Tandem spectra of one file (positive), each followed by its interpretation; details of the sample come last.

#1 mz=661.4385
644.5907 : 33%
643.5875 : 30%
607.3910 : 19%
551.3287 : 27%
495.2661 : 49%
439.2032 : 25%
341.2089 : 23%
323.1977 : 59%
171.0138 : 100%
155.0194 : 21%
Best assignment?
No confident match or formula. Retention 6.0 min.

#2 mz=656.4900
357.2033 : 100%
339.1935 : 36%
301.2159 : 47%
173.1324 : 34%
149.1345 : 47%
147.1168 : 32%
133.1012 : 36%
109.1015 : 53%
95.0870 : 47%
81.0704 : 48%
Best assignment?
Small ions: 173.1324 C13H17+, 147.1168 C11H15+, 133.1012 C10H13+, 109.1015 C8H13+, 81.0704 C6H9+. Retention 6.0 min.

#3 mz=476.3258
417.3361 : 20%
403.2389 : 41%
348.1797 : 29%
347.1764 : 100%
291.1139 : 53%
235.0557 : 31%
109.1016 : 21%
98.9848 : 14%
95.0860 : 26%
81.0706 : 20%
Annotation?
[M+NH4]+ of C30H38N2O2; best candidate, uncertain: Elacestrant, CCNCCc1ccc(CN(CC)c2cc(OC)ccc2C2CCc3cc(O)ccc3C2)cc1. Retention 6.0 min.
Peaks: 403.2389 C26H31N2O2+ (loss of C4H11N); 347.1764 C22H23N2O2+ (loss of C8H19N); 291.1139 C18H15N2O2+ (loss of C12H27N); 109.1016 C8H13+; 95.0860 C7H11+; 81.0706 C6H9+
Possible structures for C30H38N2O2 [M+NH4]+ (probability): 0.56 Elacestrant, CCNCCc1ccc(CN(CC)c2cc(OC)ccc2C2CCc3cc(O)ccc3C2)cc1; 0.44 none of these

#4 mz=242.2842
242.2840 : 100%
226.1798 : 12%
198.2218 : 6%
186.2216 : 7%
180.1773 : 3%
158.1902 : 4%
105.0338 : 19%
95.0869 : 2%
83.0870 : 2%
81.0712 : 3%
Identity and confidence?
Tentative composition C16H36N+. The call may need more than this one scan. Retention 6.0 min.

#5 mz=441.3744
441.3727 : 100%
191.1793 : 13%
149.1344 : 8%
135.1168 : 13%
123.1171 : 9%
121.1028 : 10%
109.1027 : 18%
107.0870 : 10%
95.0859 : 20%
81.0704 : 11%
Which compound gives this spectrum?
Likely 11-oxo-alpha-amyrin, CC1CCC2(C)CCC3(C)C(=CC(=O)C4C5(C)CCC(O)C(C)(C)C5CCC43C)C2C1C or a close isomer (C30H48O2, [M+H]+). Retention 6.0 min.

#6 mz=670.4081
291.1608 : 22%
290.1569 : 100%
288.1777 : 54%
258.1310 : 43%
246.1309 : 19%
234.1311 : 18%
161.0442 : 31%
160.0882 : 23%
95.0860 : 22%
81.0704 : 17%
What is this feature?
Small ions: 95.0860 C7H11+, 81.0704 C6H9+. Retention 6.0 min.

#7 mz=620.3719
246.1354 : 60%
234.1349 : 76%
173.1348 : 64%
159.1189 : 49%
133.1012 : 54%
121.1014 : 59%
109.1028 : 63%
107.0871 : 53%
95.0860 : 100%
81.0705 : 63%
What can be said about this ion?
Small ions: 133.1012 C10H13+, 95.0860 C7H11+, 81.0705 C6H9+. Retention 6.0 min.

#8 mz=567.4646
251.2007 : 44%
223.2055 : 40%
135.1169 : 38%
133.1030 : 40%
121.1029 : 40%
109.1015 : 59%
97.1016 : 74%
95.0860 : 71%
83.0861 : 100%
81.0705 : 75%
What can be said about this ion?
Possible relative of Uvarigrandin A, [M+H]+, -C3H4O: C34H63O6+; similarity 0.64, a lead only. Small ions: 135.1169 C10H15+, 109.1015 C8H13+, 97.1016 C7H13+, 95.0860 C7H11+, 83.0861 C6H11+, 81.0705 C6H9+. Retention 6.1 min.

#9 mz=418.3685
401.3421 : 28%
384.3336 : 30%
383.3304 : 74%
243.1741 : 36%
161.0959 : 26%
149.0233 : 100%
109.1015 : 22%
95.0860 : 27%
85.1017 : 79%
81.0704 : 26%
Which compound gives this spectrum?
Likely formula C27H44O2 ([M+NH4]+, ion C27H48NO2+). Retention 6.1 min.
Peaks: 401.3421 C27H45O2+ (loss of NH3); 383.3304 C27H43O+ (loss of H2O + NH3); 161.0959 C11H13O+; 109.1015 C8H13+; 95.0860 C7H11+; 85.1017 C6H13+; 81.0704 C6H9+
Possible structures for C27H44O2 [M+NH4]+ (probability): 0.33 Calcidiol, C=C1CCC(O)CC1=CC=C1CCCC2(C)C1CCC2C(C)CCCC(C)(C)O; 0.07 alfacalcidol, C=C1C(=CC=C2CCCC3(C)C2CCC3C(C)CCCC(C)C)CC(O)CC1O; 0.03 3-(4-octadecylphenyl)prop-2-enoic acid, CCCCCCCCCCCCCCCCCCc1ccc(C=CC(=O)O)cc1; 0.57 none of these

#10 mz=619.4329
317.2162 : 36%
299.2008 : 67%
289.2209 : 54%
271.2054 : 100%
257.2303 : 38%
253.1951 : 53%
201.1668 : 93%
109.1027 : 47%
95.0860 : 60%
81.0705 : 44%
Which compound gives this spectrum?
Small ions: 95.0860 C7H11+, 81.0705 C6H9+. Retention 6.1 min.

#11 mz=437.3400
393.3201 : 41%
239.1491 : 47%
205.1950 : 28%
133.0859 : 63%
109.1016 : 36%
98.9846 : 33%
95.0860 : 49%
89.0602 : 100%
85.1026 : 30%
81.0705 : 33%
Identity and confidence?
Small ions: 109.1016 C8H13+, 95.0860 C7H11+, 89.0602 C4H9O2+, 81.0705 C6H9+. Possible markers: 89.0602 (polyethylene glycol unit). Retention 6.1 min.

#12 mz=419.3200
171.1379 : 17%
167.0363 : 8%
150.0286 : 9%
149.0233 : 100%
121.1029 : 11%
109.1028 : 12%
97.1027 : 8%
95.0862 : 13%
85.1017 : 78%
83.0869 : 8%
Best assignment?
Candidate ion formulas, none certain: C23H47O4S+ (52% of fragment height). Small ions: 95.0862 C7H11+, 85.1017 C6H13+. Retention 6.1 min.

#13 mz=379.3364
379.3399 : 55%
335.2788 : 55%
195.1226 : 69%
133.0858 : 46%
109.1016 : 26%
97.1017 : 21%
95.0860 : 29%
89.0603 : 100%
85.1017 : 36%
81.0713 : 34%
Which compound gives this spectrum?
Small ions: 109.1016 C8H13+, 97.1017 C7H13+, 95.0860 C7H11+, 89.0603 C4H9O2+, 85.1017 C6H13+. Possible markers: 89.0603 (polyethylene glycol unit). Retention 6.1 min.

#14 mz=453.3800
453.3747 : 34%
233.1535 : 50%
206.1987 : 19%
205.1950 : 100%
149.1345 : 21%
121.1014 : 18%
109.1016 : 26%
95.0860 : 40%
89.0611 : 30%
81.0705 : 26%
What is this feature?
Small ions: 109.1016 C8H13+, 95.0860 C7H11+, 81.0705 C6H9+. Retention 6.1 min.

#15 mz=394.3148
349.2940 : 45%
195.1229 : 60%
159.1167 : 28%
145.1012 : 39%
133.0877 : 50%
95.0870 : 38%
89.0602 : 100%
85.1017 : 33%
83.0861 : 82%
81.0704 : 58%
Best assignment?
Likely formula C20H40O6 ([M+NH4]+, ion C20H44NO6+). Retention 6.2 min.
Peaks: 349.2940 C19H41O5+ (loss of CH3NO); 195.1229 C8H19O5+ (loss of C12H25NO); 159.1167 C12H15+; 145.1012 C11H13+; 89.0602 C4H9O2+; 85.1017 C6H13+; 83.0861 C6H11+; 81.0704 C6H9+

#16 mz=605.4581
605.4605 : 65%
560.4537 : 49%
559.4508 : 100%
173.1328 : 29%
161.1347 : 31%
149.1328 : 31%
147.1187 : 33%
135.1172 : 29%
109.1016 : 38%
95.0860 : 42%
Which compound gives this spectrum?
Tentative composition C40H61O4+. Retention 6.2 min.
Peaks: 605.4605 C40H61O4+ precursor; 559.4508 C39H59O2+ (loss of CH2O2); 173.1328 C13H17+; 149.1328 C11H17+; 135.1172 C10H15+; 109.1016 C8H13+; 95.0860 C7H11+

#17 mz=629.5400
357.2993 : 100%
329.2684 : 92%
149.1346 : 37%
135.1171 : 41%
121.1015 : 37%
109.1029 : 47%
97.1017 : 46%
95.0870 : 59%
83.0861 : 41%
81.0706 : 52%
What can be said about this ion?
Small ions: 135.1171 C10H15+, 97.1017 C7H13+, 83.0861 C6H11+, 81.0706 C6H9+. Retention 6.2 min.

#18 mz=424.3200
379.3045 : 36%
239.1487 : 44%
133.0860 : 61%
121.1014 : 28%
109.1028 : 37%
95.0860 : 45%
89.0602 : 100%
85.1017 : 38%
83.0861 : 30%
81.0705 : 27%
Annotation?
Small ions: 95.0860 C7H11+, 89.0602 C4H9O2+, 85.1017 C6H13+, 83.0861 C6H11+, 81.0705 C6H9+. Possible markers: 89.0602 (polyethylene glycol unit). Retention 6.2 min.

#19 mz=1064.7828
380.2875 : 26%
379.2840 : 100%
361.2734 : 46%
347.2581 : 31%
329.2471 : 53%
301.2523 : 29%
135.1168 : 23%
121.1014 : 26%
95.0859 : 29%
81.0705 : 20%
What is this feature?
Small ions: 135.1168 C10H15+, 95.0859 C7H11+, 81.0705 C6H9+. Retention 6.2 min.

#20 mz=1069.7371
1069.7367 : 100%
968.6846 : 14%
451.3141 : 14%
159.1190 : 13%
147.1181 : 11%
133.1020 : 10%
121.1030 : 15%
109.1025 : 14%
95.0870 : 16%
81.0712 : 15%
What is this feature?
Small ions: 147.1181 C11H15+, 133.1020 C10H13+. Retention 6.2 min.

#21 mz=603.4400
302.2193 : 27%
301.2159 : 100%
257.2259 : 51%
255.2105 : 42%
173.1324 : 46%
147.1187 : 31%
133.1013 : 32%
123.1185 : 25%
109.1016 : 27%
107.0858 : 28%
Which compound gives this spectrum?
Small ions: 173.1324 C13H17+, 133.1013 C10H13+, 109.1016 C8H13+, 107.0858 C8H11+. Retention 6.2 min.

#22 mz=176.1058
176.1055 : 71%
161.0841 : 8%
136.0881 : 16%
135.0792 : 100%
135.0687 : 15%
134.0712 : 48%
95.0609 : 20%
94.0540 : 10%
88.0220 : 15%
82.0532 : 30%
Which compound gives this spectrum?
Small ions: 134.0712 C7H8N3+. Retention 6.3 min.

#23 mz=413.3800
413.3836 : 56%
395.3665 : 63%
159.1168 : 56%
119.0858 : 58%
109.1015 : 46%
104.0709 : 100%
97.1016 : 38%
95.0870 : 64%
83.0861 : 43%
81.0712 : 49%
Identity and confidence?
Small ions: 159.1168 C12H15+, 119.0858 C9H11+, 109.1015 C8H13+, 104.0709 C4H10NO2+, 97.1016 C7H13+, 83.0861 C6H11+. Retention 6.3 min.

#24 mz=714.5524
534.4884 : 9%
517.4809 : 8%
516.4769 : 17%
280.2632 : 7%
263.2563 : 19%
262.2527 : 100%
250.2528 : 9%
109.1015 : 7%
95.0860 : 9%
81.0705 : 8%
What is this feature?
Tentatively the lipid HexCer 34:2;O3 (C40H75NO9, [M+H]+). Retention 6.3 min.
Peaks: 534.4884 C34H64NO3+ (loss of C6H12O6); 516.4769 C34H62NO2+ (loss of C6H14O7); 280.2632 C18H34NO+; 262.2527 C18H32N+; 250.2528 C17H32N+; 109.1015 C8H13+; 95.0860 C7H11+; 81.0705 C6H9+

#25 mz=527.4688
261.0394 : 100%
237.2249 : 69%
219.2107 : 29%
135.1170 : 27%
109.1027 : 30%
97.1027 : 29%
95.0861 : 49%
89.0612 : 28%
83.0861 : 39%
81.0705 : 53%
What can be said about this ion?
Small ions: 135.1170 C10H15+, 95.0861 C7H11+, 83.0861 C6H11+, 81.0705 C6H9+. Retention 6.3 min.

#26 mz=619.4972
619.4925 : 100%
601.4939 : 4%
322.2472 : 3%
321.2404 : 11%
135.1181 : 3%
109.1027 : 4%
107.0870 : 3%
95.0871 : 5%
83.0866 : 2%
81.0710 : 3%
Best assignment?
Small ions: 135.1181 C10H15+, 83.0866 C6H11+, 81.0710 C6H9+. Retention 6.4 min.

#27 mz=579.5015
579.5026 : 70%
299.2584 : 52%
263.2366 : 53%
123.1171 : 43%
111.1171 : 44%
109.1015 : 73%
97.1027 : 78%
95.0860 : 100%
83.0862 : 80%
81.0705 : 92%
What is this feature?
Small ions: 123.1171 C9H15+, 111.1171 C8H15+, 109.1015 C8H13+, 95.0860 C7H11+, 83.0862 C6H11+, 81.0705 C6H9+. Retention 6.4 min.

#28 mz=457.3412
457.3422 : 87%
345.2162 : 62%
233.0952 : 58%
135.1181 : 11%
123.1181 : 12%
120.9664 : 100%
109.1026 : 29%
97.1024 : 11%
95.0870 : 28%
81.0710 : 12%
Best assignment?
[M+Na]+ of C24H51O4P; best candidate, uncertain: Tris(2-ethylhexyl)phosphate, CCCCC(CC)COP(=O)(OCC(CC)CCCC)OCC(CC)CCCC. Retention 6.4 min.

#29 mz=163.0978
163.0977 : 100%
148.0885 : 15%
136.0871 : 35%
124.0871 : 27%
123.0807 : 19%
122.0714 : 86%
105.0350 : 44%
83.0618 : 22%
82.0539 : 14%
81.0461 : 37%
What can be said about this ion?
Composition C8H11N4+; not identified further. This scan alone may not settle the call. Retention 6.4 min.

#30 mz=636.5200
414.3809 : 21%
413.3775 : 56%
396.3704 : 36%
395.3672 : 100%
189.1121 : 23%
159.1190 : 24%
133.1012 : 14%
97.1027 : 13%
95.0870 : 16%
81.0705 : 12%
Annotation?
Tentative composition C38H70NO6+. This scan alone may not settle the call. Retention 6.4 min.

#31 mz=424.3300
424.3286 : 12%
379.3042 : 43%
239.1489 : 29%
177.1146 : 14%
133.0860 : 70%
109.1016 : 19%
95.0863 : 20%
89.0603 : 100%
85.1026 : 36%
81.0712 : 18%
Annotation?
Small ions: 109.1016 C8H13+, 95.0863 C7H11+, 89.0603 C4H9O2+. Possible markers: 89.0603 (polyethylene glycol unit). Retention 6.5 min.

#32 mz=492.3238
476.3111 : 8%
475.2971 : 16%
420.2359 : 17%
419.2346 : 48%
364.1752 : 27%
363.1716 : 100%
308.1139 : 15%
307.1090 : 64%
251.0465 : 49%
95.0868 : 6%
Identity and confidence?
[M+NH4]+ of C28H43O4P; best candidate, uncertain: bis(2,4-ditert-butylphenyl) hydrogen phosphate, CC(C)(C)c1ccc(OP(=O)(O)Oc2ccc(C(C)(C)C)cc2C(C)(C)C)c(C(C)(C)C)c1. Retention 6.5 min.
Peaks: 475.2971 C28H44O4P+ (loss of NH3); 419.2346 C24H36O4P+ (loss of C4H11N); 363.1716 C20H28O4P+ (loss of C8H19N); 307.1090 C16H20O4P+ (loss of C12H27N); 251.0465 C12H12O4P+; 95.0868 C7H11+
Possible structures for C28H43O4P [M+NH4]+ (probability): 0.63 bis(2,4-ditert-butylphenyl) hydrogen phosphate, CC(C)(C)c1ccc(OP(=O)(O)Oc2ccc(C(C)(C)C)cc2C(C)(C)C)c(C(C)(C)C)c1; 0.04 bis(2,6-ditert-butylphenyl) hydrogen phosphate, CC(C)(C)c1cccc(C(C)(C)C)c1OP(=O)(O)Oc1c(C(C)(C)C)cccc1C(C)(C)C; 0.03 bis(3,5-ditert-butylphenyl) hydrogen phosphate, CC(C)(C)c1cc(OP(=O)(O)Oc2cc(C(C)(C)C)cc(C(C)(C)C)c2)cc(C(C)(C)C)c1; 0.30 none of these

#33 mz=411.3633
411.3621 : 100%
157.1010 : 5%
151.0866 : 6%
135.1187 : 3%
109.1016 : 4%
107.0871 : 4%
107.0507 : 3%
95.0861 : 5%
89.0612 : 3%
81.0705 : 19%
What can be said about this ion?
Tentative composition C29H47O+. This ion alone may not settle the call. Retention 6.5 min.

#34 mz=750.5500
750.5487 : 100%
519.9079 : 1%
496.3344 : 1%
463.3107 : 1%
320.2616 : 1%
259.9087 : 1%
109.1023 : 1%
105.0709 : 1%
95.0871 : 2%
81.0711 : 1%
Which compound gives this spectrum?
Composition C41H77NNaO9+; not identified further. This ion alone may not settle the call. Retention 6.5 min.

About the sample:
Organism listed for the study: Homo sapiens
MS platform: Q Exactive
Preparation in this study: Soil swab extracts analysed by LC-MS/MS on a Q Exactive; injection blanks and an extraction blank included.
Time: 2 days since placement
Treatment: corpse decomposition
Health: pre rupture
Material: soil beneath corpse left hip
Setting: pine forest
Study: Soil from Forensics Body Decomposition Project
